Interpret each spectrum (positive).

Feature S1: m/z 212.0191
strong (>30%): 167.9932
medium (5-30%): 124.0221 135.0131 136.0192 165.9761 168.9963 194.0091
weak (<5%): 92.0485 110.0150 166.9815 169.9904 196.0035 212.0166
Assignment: Likely 2-(1,3-benzothiazol-2-ylsulfanyl)ethanol, OCCSc1nc2ccccc2s1 (C9H9NOS2, [M+H]+). Confidence 0.73. RT 258 s.
Ranked candidates for C9H9NOS2 [M+H]+: 2-(1,3-benzothiazol-2-ylsulfanyl)ethanol, OCCSc1nc2ccccc2s1 (73%) | 1-(1,3-benzothiazol-2-ylsulfanyl)ethanol, CC(O)Sc1nc2ccccc2s1 (3%) | 2-(2,1-benzothiazol-3-ylsulfanyl)ethanol, OCCSc1snc2ccccc12 (3%) | none of these (21%)
Peaks: 124.0221 C6H6NS+ loss of C3H4OS | 165.9761 C7H4NS2+ loss of C2H6O | 167.9932 C7H6NS2+ loss of C2H4O | 194.0091 C9H8NS2+ loss of H2O | 212.0166 C9H10NOS2+ precursor

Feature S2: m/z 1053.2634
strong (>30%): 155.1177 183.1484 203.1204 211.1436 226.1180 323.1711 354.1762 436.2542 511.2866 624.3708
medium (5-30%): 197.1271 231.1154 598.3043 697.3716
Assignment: No confident formula. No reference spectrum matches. RT 307 s.

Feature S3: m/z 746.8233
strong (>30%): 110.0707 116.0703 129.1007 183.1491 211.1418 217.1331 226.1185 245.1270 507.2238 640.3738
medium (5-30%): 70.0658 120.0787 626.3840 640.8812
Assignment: Low-mass fragments fit 116.0703 C5H10NO2+, 70.0658 C4H8N+. Commonly read as 70.0658 (proline immonium), though other structures fit. No confident formula. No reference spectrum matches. RT 282 s.

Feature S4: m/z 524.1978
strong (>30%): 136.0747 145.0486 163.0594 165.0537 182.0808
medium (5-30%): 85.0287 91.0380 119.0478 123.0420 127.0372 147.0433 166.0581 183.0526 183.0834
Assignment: Best ion formula, uncertain: C21H34NO14+. This scan alone may not settle the call. Confidence 0.82. RT 22 s.
Peaks: 85.0287 C4H5O2+ | 91.0380 C3H7O3+ | 119.0478 C8H7O+ | 127.0372 C6H7O3+ | 145.0486 C6H9O4+ | 147.0433 C9H7O2+ | 163.0594 C6H11O5+ | 165.0537 C9H9O3+ | 182.0808 C9H12NO3+

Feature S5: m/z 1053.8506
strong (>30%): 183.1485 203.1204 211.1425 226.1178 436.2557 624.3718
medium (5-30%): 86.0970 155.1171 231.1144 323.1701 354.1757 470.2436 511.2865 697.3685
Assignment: Low-mass fragments fit 86.0970 C5H12N+. Commonly read as 86.0970 (leucine or isoleucine immonium), though other structures fit. No confident formula. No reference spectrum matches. RT 317 s.

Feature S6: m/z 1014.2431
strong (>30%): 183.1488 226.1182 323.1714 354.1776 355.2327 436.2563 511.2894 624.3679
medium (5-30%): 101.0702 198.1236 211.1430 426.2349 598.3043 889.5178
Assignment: Low-mass fragments fit 101.0702 C4H9N2O+. No confident formula. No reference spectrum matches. RT 290 s.

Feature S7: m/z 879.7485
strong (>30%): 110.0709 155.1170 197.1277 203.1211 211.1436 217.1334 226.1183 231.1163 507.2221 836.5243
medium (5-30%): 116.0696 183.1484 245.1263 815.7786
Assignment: Low-mass fragments fit 116.0696 C5H10NO2+. No confident formula. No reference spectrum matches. RT 287 s.

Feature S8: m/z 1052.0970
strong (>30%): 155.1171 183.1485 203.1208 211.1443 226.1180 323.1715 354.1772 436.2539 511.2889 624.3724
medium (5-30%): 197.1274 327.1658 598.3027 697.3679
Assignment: No confident formula. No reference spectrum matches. RT 313 s.

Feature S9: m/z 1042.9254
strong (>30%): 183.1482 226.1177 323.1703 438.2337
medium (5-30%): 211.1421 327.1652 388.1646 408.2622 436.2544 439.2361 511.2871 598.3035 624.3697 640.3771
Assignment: No confident formula. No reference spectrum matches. RT 300 s.

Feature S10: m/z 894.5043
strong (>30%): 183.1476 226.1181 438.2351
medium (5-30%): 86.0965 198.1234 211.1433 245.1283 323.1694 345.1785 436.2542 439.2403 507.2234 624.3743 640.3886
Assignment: Low-mass fragments fit 86.0965 C5H12N+. Commonly read as 86.0965 (leucine or isoleucine immonium), though other structures fit. No confident formula. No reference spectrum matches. RT 300 s.

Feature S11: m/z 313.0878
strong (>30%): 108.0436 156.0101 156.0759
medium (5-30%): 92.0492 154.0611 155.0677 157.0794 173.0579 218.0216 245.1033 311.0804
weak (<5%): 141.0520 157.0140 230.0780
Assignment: Tentatively Sulfadimethoxine, COc1cc(NS(=O)(=O)c2ccc(N)cc2)nc(OC)n1 or a related isomer (C12H14N4O4S, [M+H]+). The selected precursor is its M+2 isotope peak. Confidence 0.62. RT 232 s.

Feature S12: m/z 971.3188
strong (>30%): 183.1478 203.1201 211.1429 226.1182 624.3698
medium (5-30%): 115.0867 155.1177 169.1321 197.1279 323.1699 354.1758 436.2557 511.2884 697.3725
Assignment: Low-mass fragments fit 115.0867 C5H11N2O+. No confident formula. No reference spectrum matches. RT 316 s.

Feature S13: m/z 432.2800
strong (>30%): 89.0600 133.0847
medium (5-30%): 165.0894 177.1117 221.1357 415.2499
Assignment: Likely Nonaethylene glycol, OCCOCCOCCOCCOCCOCCOCCOCCOCCO (C18H38O10, [M+NH4]+). Confidence 0.87. RT 180 s.
Ranked candidates for C18H38O10 [M+NH4]+: Nonaethylene glycol, OCCOCCOCCOCCOCCOCCOCCOCCOCCO (87%) | none of these (13%)
Peaks: 89.0600 C4H9O2+ | 133.0847 C6H13O3+ | 165.0894 C10H13O2+ | 177.1117 C8H17O4+ | 221.1357 C10H21O5+ | 415.2499 C18H39O10+ loss of NH3

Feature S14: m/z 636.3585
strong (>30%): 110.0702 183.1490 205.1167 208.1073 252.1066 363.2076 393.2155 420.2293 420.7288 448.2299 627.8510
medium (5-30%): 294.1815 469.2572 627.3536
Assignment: No confident formula. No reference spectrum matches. RT 205 s.

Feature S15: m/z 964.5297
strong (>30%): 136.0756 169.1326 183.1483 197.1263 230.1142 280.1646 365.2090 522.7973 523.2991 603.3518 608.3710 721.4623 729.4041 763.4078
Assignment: No confident formula. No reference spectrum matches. RT 266 s.

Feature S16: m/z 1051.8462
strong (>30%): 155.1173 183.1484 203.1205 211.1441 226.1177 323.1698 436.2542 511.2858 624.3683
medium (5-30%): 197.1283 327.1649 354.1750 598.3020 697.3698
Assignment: No confident formula. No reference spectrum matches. RT 315 s.

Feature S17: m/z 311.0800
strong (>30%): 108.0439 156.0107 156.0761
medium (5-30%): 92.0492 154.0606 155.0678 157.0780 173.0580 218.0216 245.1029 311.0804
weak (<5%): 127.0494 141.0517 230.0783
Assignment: Likely Sulfadimethoxine, COc1cc(NS(=O)(=O)c2ccc(N)cc2)nc(OC)n1 (C12H14N4O4S, [M+H]+). Confidence 0.79. RT 232 s.
Ranked candidates for C12H14N4O4S [M+H]+: Sulfadimethoxine, COc1cc(NS(=O)(=O)c2ccc(N)cc2)nc(OC)n1 (79%) | sulphamoprine, COc1cc(OC)nc(NS(=O)(=O)c2ccc(N)cc2)n1 (9%) | Sulfadoxine, COc1ncnc(NS(=O)(=O)c2ccc(N)cc2)c1OC (5%) | none of these (7%)
Peaks: 92.0492 C6H6N+ | 108.0439 C6H6NO+ | 154.0606 C6H8N3O2+ | 156.0107 C6H6NO2S+ | 156.0761 C6H10N3O2+ | 218.0216 C6H8N3O4S+ loss of C6H7N | 245.1029 C12H13N4O2+ loss of H2O2S | 311.0804 C12H15N4O4S+ precursor

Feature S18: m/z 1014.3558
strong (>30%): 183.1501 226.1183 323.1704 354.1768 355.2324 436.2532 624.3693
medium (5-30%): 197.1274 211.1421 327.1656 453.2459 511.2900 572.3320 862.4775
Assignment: No confident formula. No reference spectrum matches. RT 292 s.

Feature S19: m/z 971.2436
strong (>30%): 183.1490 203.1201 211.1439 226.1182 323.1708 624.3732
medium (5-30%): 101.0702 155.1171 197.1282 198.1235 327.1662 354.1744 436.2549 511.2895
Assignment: Low-mass fragments fit 101.0702 C4H9N2O+. No confident formula. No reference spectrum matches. RT 315 s.

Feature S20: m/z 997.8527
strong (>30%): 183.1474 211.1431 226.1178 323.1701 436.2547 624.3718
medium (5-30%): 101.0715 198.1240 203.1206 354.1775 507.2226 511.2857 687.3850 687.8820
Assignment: Low-mass fragments fit 101.0715 C4H9N2O+. No confident formula. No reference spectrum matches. RT 301 s.

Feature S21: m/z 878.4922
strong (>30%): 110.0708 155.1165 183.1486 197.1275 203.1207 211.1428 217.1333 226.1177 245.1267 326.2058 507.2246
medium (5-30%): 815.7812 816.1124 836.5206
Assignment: No confident formula. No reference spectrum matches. RT 285 s.

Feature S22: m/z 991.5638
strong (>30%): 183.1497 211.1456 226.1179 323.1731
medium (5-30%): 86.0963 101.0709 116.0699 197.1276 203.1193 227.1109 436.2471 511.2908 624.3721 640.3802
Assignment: Low-mass fragments fit 116.0699 C5H10NO2+, 101.0709 C4H9N2O+, 86.0963 C5H12N+. Commonly read as 86.0963 (leucine or isoleucine immonium), though other structures fit. No confident formula. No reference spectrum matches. RT 299 s.

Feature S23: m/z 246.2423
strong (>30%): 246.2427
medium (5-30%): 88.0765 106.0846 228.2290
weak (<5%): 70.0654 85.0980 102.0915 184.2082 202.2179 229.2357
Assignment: The ion is C14H32NO2+. This scan alone may not settle the call. RT 273 s.

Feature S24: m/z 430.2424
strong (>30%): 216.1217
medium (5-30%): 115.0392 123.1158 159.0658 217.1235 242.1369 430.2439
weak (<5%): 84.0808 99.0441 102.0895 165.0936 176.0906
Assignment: Likely COC(=O)CCC(=O)OCCN1C(C)(C)CC(OC(=O)CCC(=O)OC)CC1(C)C (C21H35NO8, [M+H]+). Likely class: Carboxylic acids and derivatives. Confidence 0.78. RT 205 s.
Ranked candidates for C21H35NO8 [M+H]+: COC(=O)CCC(=O)OCCN1C(C)(C)CC(OC(=O)CCC(=O)OC)CC1(C)C (78%) | none of these (22%)
Peaks: 115.0392 C5H7O3+ | 123.1158 C9H15+ | 159.0658 C7H11O4+ | 216.1217 C10H18NO4+ | 242.1369 C12H20NO4+ | 430.2439 C21H36NO8+ precursor

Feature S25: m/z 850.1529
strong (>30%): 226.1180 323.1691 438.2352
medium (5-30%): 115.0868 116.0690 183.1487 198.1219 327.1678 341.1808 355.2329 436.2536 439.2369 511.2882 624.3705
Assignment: Low-mass fragments fit 116.0690 C5H10NO2+, 115.0868 C5H11N2O+. No confident formula. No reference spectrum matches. RT 253 s.

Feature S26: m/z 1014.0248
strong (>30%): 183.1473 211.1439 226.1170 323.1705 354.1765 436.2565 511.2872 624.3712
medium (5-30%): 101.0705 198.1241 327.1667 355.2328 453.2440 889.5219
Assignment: Low-mass fragments fit 101.0705 C4H9N2O+. No confident formula. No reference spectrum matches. RT 292 s.

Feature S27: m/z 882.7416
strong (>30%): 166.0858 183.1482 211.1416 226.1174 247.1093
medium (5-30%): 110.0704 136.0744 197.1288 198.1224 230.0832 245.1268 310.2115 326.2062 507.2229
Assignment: No confident formula. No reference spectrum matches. RT 280 s.

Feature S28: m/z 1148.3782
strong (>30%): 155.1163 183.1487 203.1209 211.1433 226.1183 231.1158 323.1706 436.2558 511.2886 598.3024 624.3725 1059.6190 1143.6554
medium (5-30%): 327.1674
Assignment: No confident formula. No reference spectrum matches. RT 305 s.

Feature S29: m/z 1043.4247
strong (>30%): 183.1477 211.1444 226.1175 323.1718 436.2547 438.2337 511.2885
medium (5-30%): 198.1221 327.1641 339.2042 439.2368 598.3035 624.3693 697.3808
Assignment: No confident formula. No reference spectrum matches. RT 300 s.

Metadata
Organism or sample type: Homo sapiens
MS platform: maXis
Preparation in this study: Milk extracted with ethanol; C18 reversed-phase UPLC on a Bruker maXis Impact, positive mode LC-MS/MS.
Study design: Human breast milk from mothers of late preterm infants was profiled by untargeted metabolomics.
Run details: method: C18 RP-UPLC, positive mode, Bruker maXis Impact; material: breast milk; extract: ethanol; clinical group: healthy
